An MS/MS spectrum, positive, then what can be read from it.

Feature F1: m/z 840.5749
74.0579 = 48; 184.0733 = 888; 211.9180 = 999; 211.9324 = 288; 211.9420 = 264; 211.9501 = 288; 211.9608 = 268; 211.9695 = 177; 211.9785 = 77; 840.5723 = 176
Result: Best ion formula, uncertain: C46H83NO10P+. This scan alone may not settle the call. Some main peaks are unassigned, so the spectrum may be mixed. Eluted at 474 s.

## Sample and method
Species: Saccharomyces cerevisiae
Mass spectrometer: Q Exactive
This injection: method: LC-MS PRM, Q Exactive HF, C18 reverse phase; material: yeast lipid extract spiked with target lipid standards
Title: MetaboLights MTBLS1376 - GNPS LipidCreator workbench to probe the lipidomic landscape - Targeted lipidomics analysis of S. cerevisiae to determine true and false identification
